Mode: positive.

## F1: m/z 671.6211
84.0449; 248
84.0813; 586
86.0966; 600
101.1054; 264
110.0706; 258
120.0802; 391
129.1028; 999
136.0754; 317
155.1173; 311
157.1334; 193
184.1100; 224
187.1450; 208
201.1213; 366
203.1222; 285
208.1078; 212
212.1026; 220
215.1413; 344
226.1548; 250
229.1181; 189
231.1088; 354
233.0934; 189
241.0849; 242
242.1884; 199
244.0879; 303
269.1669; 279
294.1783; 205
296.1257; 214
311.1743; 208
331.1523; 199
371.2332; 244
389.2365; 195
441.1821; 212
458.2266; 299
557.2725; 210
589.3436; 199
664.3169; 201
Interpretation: Low-mass fragments fit 129.1028 C6H13N2O+, 120.0802 C8H10N+, 110.0706 C5H8N3+, 86.0966 C5H12N+, 84.0813 C5H10N+, 84.0449 C4H6NO+. Possible markers: 120.0802 (phenylalanine immonium), 110.0706 (histidine immonium), 86.0966 (leucine or isoleucine immonium). Eluted at 295 s.

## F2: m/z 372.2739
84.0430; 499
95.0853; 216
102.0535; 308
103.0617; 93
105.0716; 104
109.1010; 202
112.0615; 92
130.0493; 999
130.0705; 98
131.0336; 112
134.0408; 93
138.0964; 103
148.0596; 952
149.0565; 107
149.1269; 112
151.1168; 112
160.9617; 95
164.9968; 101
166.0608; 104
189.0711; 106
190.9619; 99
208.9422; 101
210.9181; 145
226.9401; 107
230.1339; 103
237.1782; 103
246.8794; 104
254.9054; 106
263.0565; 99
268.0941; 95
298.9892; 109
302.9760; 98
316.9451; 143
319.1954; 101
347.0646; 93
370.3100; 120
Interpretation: Likely formula C20H37NO5 ([M+H]+, ion C20H38NO5+). Eluted at 408 s.

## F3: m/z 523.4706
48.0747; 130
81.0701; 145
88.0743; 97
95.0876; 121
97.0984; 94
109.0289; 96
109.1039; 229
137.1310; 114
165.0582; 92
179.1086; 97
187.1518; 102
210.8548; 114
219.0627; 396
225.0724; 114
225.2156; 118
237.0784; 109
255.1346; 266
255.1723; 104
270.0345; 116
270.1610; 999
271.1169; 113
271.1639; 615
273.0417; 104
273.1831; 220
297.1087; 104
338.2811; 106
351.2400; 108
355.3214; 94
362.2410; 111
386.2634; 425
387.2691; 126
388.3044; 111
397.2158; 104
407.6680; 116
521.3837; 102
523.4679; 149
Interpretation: Low-mass fragments fit 109.0289 C6H5O2+, 81.0701 C6H9+. Eluted at 464 s.

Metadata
The study covers: Staphylococcus aureus, Staphylococcus haemolyticus, Acinetobacter pittii, Pantoea conspicua
Acquired on: maXis
Preparation in this study: 50% MeOH extraction of bacterial isolates; C18 reversed-phase UHPLC, Bruker maXis Impact QTOF, positive mode LC-MS/MS, 5 uL injection.
Material: bacterial isolate extract
Extract: 50% methanol
Method: C18 reversed phase, positive mode, maXis Impact
Project: Metabolome vs Metagenome Project
